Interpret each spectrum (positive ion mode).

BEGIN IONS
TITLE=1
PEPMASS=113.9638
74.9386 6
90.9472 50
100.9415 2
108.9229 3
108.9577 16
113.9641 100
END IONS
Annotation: Probably not a sample metabolite as such: iron adduct ion, FeC2H4NO+. A better scan would help confirm this. Retention 308 s.

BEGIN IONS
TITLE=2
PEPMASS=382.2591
81.0683 3 C6H9+
85.0279 8 C4H5O2+
91.0529 3 C7H7+
93.0693 2 C7H9+
95.0490 2 C6H7O+
95.0877 3
105.0713 4 C8H9+
109.1027 2 C8H13+
119.0856 4 C9H11+
129.1054 2
131.0499 2 C9H7O+
135.1161 4 C10H15+
144.1025 10 C7H14NO2+
151.1467 2 C11H19+
160.0387 3 C9H6NO2+
161.1322 4 C12H17+
163.1277 2
163.1506 3
173.0410 3
173.1332 2 C13H17+
174.9848 2
179.1429 2 C12H19O+
211.0060 2
223.0280 2
232.1180 37 C10H18NO5+
233.1205 7
245.1068 2
263.8364 2
295.2534 2
296.2279 2
320.1844 2 C18H26NO4+ loss of C3H10O
329.2513 2
345.1761 2
345.2484 2
363.2578 3
382.2584 100 C21H36NO5+ precursor
END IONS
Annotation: Tentative composition C21H36NO5+. Retention 308 s.

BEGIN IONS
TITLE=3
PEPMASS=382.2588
79.0570 3
83.0838 2
85.0281 13 C4H5O2+
86.0993 2
95.0856 2 C7H11+
109.1015 2 C8H13+
119.0881 2
121.1023 4 C9H13+
129.0710 2 C10H9+
130.0529 4
133.1033 5
144.1035 8 C7H14NO2+
146.0604 2 C9H8NO+
153.0423 3
160.0436 2
161.1373 6
163.1497 7 C12H19+
175.1139 2
199.1056 2
204.1284 2
221.1564 3
231.0894 3
232.0790 5
232.1174 45 C10H18NO5+
233.1221 6
234.1302 4
261.0297 3
281.2238 2
299.2061 3
307.1106 4
316.2120 3 C16H30NO5+ loss of C5H6
348.1727 2
366.7145 2
380.1524 2
380.2160 2
382.2600 100 C21H36NO5+ precursor
END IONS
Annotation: Tentative composition C21H36NO5+. Retention 309 s.

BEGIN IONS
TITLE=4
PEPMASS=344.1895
79.0546 12 C6H7+
93.0701 12 C7H9+
101.0707 5
119.0861 7 C9H11+
122.0273 8 C3H8NO2S+
124.0551 5
130.0529 7
143.0863 9 C11H11+
149.0963 5 C10H13O+
151.0746 5 C9H11O2+
151.1143 5
163.1465 14 C12H19+
167.0481 5 C12H7O+
167.0846 5 C13H11+
171.1133 5
177.1599 5
179.1443 5 C12H19O+
187.1488 9 C14H19+
197.1891 5 C13H25O+
223.1724 35
239.1464 6 C14H23OS+
240.1928 10
243.1181 5 C16H19S+
255.1362 8
255.1864 6
265.1817 8
282.1948 5
298.1893 11
313.8228 6
324.1545 5
324.2818 5
327.1652 21 C17H27O4S+ loss of NH3
327.1997 5
328.1606 5 C16H26NO4S+ loss of CH4
342.1646 8
344.1893 100 C17H30NO4S+ precursor
END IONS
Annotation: Likely formula C17H29NO4S ([M+H]+, ion C17H30NO4S+). A better scan would help confirm this. Retention 309 s.

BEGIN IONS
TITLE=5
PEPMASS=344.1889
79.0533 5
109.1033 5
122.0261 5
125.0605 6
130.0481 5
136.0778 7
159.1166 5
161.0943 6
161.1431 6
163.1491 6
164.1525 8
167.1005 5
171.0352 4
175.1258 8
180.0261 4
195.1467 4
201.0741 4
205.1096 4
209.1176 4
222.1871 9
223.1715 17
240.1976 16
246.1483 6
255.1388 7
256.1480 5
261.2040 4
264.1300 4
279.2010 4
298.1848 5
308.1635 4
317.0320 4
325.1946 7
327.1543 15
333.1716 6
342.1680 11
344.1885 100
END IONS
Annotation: Tentative composition C17H30NO4S+. A better scan would help confirm this. Retention 310 s.

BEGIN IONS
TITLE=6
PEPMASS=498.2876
126.0236 12 C2H8NO3S+
129.1032 10
130.0512 14 C5H8NO3+
131.0692 56 C6H11O3+
132.1022 10 C6H14NO2+
133.1013 12 C10H13+
135.1171 9 C10H15+
160.0447 9
161.1395 9
169.1033 12 C10H17S+
172.1234 9
185.0985 12 C10H17OS+
189.1186 10
199.1479 20 C15H19+
199.1810 10
201.0856 11
208.0583 14 C10H10NO4+
209.1325 11 C16H17+
213.1235 12
213.1664 19 C13H25S+
227.1435 9 C16H19O+
241.1605 11
245.2027 10
247.1529 12
295.2079 9 C18H31OS+
319.2450 12
337.2568 26
355.2689 16 C21H39O2S+
381.2791 10 C23H41O2S+
462.2643 100 C26H40NO4S+ loss of 2 H2O
463.2713 25
464.2726 27
480.2795 65 C26H42NO5S+ loss of H2O
495.3131 17
496.2480 12
498.2932 21 C26H44NO6S+ precursor
END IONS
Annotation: [M+H-H2O]+ of C26H45NO7S; probably Taurocholic acid, CC(CCC(=O)NCCS(=O)(=O)O)C1CCC2C3C(O)CC4CC(O)CCC4(C)C3CC(O)C12C or a near isomer. Retention 310 s.

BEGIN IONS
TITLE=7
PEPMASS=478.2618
81.0703 4 C6H9+
86.0956 4 C5H12N+
123.0555 7
126.0205 10 C2H8NO3S+
133.1046 4 C7H17S+
147.1193 6 C8H19S+
151.1127 4 C10H15O+
159.1164 6 C12H15+
161.0968 7 C11H13O+
162.0249 5
164.0370 5 C5H10NO3S+
173.1316 4 C13H17+
175.1135 4
177.1267 5 C12H17O+
199.1498 4
208.0652 6 C7H14NO4S+
217.1584 5 C15H21O+
243.1752 5 C17H23O+
250.1135 4 C10H20NO4S+
277.2227 4 C15H33O2S+
295.2258 5 C18H31O3+
330.2105 4 C17H32NO3S+
335.2397 13
339.2662 7 C24H35O+
347.2330 7
353.2484 21
418.2638 7
419.2604 4 C25H39O3S+ loss of CHNO2
458.2491 5
460.2502 8 C26H38NO4S+ loss of H2O
462.2550 7
464.2850 13
476.2486 6
476.3056 5
476.3555 8
478.2623 100 C26H40NO5S+ precursor
END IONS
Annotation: Tentative composition C26H40NO5S+. Retention 313 s.

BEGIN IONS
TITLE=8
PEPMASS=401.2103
117.0679 10
121.0665 10
122.0292 16
130.0499 17 C5H8NO3+
145.0630 17
145.1024 12 C11H13+
159.0938 11 C7H15N2S+
159.1192 13 C9H19S+
160.0450 23
162.0222 11 C5H8NO3S+
197.0986 10 C11H17OS+
223.1500 12
223.1880 10
236.1402 10
239.1579 21 C13H23N2S+
241.1985 10 C15H29S+
248.0936 9 C10H18NO4S+
280.1748 15 C16H26NOS+
299.1303 12 C15H23O4S+
301.2145 18 C15H29N2O4+ loss of C4H4OS
308.1696 100 C17H26NO2S+ loss of C2H7NO3
325.2064 11
333.0835 11
349.2076 9
359.1595 10
366.1659 12
367.1709 12 C18H27N2O4S+ loss of CH6O
367.2159 10
381.3221 18
383.1995 34 C19H31N2O4S+ loss of H2O
384.2011 31
384.2433 12
384.2685 11
394.8893 12
399.3372 9
401.2115 81 C19H33N2O5S+ precursor
END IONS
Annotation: Likely formula C19H32N2O5S ([M+H]+, ion C19H33N2O5S+). A better scan would help confirm this. Retention 314 s.

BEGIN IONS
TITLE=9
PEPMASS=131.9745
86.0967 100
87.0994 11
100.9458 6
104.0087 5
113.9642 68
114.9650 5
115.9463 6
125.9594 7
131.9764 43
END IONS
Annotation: Probably not a sample metabolite as such: iron adduct ion, FeC2H6NO2+. Retention 314 s.

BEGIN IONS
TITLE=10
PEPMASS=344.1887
76.0208 2
81.0704 3 C6H9+
88.0379 2
95.0850 3 C7H11+
122.0262 6 C3H8NO2S+
139.0237 4
155.1432 14 C10H19O+
156.1472 2
161.1351 2
163.1489 3 C12H19+
171.1229 3
177.1623 2
187.1479 2
205.1568 3 C14H21O+
221.1479 2
222.1863 19 C14H24NO+
223.1700 29 C14H23O2+
224.1735 7
237.1321 3 C14H21OS+
239.1466 55 C14H23OS+
240.1531 6
240.1976 6 C14H26NO2+
241.1453 2 C13H21O4+
241.2010 2
255.1392 7 C14H23O2S+ loss of C3H7NO2
256.1432 4
258.1547 5 C13H24NO2S+ loss of C4H6O2
280.1744 7 C16H26NOS+ loss of CH2O2 + H2O
284.1745 2
298.1897 2
308.1637 2
313.1129 2
326.1783 16 C17H28NO3S+ loss of H2O
327.1653 10 C17H27O4S+ loss of NH3
328.1655 2
344.1893 100 C17H30NO4S+ precursor
END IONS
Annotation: Likely formula C17H29NO4S ([M+H]+, ion C17H30NO4S+). Retention 314 s.

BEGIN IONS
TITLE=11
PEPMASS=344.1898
85.1021 2
88.0392 5 C3H6NO2+
95.0850 3
122.0276 6 C3H8NO2S+
135.0806 1
137.1321 3
139.0199 7 C7H7OS+
155.1433 20 C10H19O+
156.1476 3
163.1473 3
171.1175 2
175.1496 1
177.1635 2
195.1752 2
209.1364 2
222.1868 26 C14H24NO+
223.1699 35 C14H23O2+
224.1728 6
237.1313 2
238.1626 2
239.1476 71 C14H23OS+
240.1511 9
240.1963 6 C14H26NO2+
241.2008 2
255.1388 4 C14H23O2S+ loss of C3H7NO2
258.1550 5 C13H24NO2S+ loss of C4H6O2
280.1754 9 C16H26NOS+ loss of CH2O2 + H2O
281.1659 3
284.1638 2
308.1648 2
326.1782 21 C17H28NO3S+ loss of H2O
327.1714 11
328.1730 3
344.1894 100 C17H30NO4S+ precursor
END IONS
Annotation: Likely formula C17H29NO4S ([M+H]+, ion C17H30NO4S+). Retention 315 s.

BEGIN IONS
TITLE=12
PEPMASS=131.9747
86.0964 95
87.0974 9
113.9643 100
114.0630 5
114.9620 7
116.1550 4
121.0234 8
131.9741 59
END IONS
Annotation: Probably not a sample metabolite as such: iron adduct ion, FeC2H6NO2+. A better scan would help confirm this. Retention 316 s.

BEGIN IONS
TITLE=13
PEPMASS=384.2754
85.0293 12 C4H5O2+
85.1006 3 C6H13+
86.0981 4 C5H12N+
88.0400 4 C3H6NO2+
95.0854 7 C7H11+
99.0817 5 C6H11O+
102.1182 3
107.0855 7 C8H11+
130.0485 3 C5H8NO3+
131.0852 3 C10H11+
135.0843 3
137.0571 4
137.1324 4 C10H17+
145.0520 3
160.0430 4
162.0232 9
163.1476 18 C12H19+
165.0927 3 C10H13O2+
179.0551 3
179.1484 5
181.1570 4 C12H21O+
213.0738 4 C10H13O5+
219.1391 5
222.1902 3
232.1184 21 C10H18NO5+
235.1114 9
239.0663 3
242.1139 5
257.1970 4
275.1642 3
291.2019 3
328.1201 5
375.2260 3
382.0461 3
382.2621 36
384.2758 100 C21H38NO5+ precursor
END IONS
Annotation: Tentative composition C21H38NO5+. Retention 318 s.

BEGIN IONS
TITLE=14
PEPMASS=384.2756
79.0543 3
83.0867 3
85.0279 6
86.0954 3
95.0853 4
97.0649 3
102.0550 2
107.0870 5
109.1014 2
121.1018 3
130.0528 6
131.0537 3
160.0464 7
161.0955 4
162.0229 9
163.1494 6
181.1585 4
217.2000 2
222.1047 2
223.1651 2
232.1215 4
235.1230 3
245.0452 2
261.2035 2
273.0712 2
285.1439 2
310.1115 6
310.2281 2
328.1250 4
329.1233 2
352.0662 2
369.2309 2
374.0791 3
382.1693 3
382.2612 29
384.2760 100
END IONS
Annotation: Tentative composition C21H38NO5+. A better scan would help confirm this. Retention 319 s.

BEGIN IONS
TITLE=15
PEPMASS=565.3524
85.0256 4
97.0651 2 C6H9O+
120.0815 3 C8H10N+
126.0219 5 C2H8NO3S+
129.1039 4 C6H13N2O+
130.0892 2
131.0899 2 C7H15S+
136.0800 3 C5H14NOS+
144.1005 5 C7H14NO2+
187.1457 3 C9H19N2O2+
192.0487 2
194.1165 2 C11H16NO2+
215.1721 2
279.2324 4 C18H31O2+
283.1927 2 C16H27O4+
315.2552 7 C18H35O4+
326.2035 2
333.0988 2
339.2480 4
353.2709 2 C21H37O4+
373.1930 3
387.2382 2
404.2451 3 C20H38NO5S+
406.2569 2
409.2599 2 C20H41O6S+
439.3454 3 C26H47O5+
440.3379 12 C25H46NO5+
441.3451 3
462.2704 3 C26H40NO4S+
508.4164 2
521.2449 2
548.3141 3
552.2144 3
562.3671 3
563.3323 15
565.3531 100 C27H53N2O8S+ precursor
END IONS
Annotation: Likely formula C27H52N2O8S ([M+H]+, ion C27H53N2O8S+). A better scan would help confirm this. Retention 319 s.
Structure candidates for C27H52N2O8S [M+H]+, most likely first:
C[N+](C)(C)CC(CC(=O)[O-])OC(=O)CCCCCCCCCCCCCCCCC(=O)NCCS(=O)(=O)O (in silico), p=0.16
other, p=0.84

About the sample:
Organism: Mus musculus
Mass spectrometer: maXis
Preparation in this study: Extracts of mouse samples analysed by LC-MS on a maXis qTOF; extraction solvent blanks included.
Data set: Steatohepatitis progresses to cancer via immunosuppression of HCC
Keywords: HCC, NAFLD, NASH
MassIVE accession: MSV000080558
